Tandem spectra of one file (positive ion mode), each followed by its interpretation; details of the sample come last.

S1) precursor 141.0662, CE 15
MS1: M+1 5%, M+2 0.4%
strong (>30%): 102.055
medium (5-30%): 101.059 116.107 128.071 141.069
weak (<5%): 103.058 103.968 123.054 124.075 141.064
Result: The ion is C6H9N2O2+. A better scan would help confirm this. Estimated probability 0.91. It comes off at 0.7 min.
Peak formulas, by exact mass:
- 101.059 C5H9O2+ (CN2 lost)
- 102.055 C4H8NO2+ (C2HN lost)
- 123.054 C6H7N2O+ (H2O lost)
- 141.064 C6H9N2O2+ precursor

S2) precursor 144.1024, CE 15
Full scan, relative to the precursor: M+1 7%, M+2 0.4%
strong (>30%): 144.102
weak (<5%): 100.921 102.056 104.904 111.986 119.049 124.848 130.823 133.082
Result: The ion is C7H14NO2+. A better scan would help confirm this. It comes off at 1.0 min.

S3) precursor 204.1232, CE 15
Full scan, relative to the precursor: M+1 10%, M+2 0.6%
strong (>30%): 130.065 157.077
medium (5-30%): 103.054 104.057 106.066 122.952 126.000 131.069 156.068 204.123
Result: Best ion formula, uncertain: C9H18NO4+. It comes off at 0.9 min.

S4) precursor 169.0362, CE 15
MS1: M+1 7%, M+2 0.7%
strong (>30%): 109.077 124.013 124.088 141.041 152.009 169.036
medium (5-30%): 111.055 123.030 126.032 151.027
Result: Tentatively Uric acid, O=c1[nH]c(=O)c2[nH]c(O)nc2[nH]1 (C5H4N4O3, [M+H]+). A better scan would help confirm this. Estimated probability 0.57. It comes off at 0.8 min.
Peak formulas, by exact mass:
- 123.030 C4H3N4O+ (CH2O2 lost)
- 124.013 C4H2N3O2+ (CH3NO lost)
- 141.041 C4H5N4O2+ (CO lost)
- 151.027 C5H3N4O2+ (H2O lost)
- 169.036 C5H5N4O3+ precursor
Ranked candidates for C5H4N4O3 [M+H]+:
- Uric acid, O=c1[nH]c(=O)c2[nH]c(O)nc2[nH]1 (0.57)
- 2,4-dihydro-1H-pyrazolo[4,3-d]pyrimidine-3,5,7-trione, O=c1[nH]c(=O)c2[nH][nH]c(=O)c2[nH]1 (0.04)
- not listed (0.39)

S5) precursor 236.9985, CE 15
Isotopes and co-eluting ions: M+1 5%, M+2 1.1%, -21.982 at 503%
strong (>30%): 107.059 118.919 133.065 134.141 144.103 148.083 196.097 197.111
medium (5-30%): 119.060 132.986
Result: Not annotated. It comes off at 0.9 min.

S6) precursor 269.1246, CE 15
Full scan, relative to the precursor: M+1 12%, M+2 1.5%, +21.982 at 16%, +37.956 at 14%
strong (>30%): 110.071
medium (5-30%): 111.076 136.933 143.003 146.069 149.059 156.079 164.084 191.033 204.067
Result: Ion C11H17N4O4+, likely [M+H]+ of C11H16N4O4; structure open. Estimated probability 0.85. It comes off at 0.8 min.
Peak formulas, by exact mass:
- 110.071 C5H8N3+ (C6H9NO4 lost)
Ranked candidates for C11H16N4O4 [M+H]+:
- N-Acetyl-L-carnosine, CC(=O)NCCC(=O)NC(Cc1cnc[nH]1)C(=O)O (0.36)
- Hydroxyprolyl-Histidine, O=C(O)C(Cc1cnc[nH]1)NC(=O)C1CC(O)CN1 (0.05)
- not listed (0.59)

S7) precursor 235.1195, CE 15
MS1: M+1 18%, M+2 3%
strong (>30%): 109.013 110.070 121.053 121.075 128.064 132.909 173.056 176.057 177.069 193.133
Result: The ion is C11H15N4O2+. A better scan would help confirm this. Some main peaks are unassigned, so the spectrum may be mixed. It comes off at 1.1 min.

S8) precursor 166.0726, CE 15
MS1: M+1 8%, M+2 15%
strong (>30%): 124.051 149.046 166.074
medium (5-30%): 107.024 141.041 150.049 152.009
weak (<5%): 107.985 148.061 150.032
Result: Ion C6H8N5O+, likely [M+H]+ of C6H7N5O; structure open. Class: Imidazopyrimidines. A better scan would help confirm this. Estimated probability 0.93. It comes off at 0.9 min.
Peak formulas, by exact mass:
- 107.024 C5H3N2O+ (CH5N3 lost)
- 124.051 C5H6N3O+ (CH2N2 lost)
- 149.046 C6H5N4O+ (NH3 lost)
- 166.074 C6H8N5O+ precursor
Ranked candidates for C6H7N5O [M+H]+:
- 1-Methylguanine, Cn1c(N)nc2nc[nH]c2c1=O (0.26)
- 7-MeG, Cn1cnc2nc(N)nc(O)c21 (0.06)
- 2-amino-9-methanidyl-1,9-dihydropurin-9-ium-6-one, [CH2-][NH+]1C=Nc2c1nc(N)[nH]c2=O (0.05)
- not listed (0.63)

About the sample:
MS platform: Waters SYNAPT G2-S
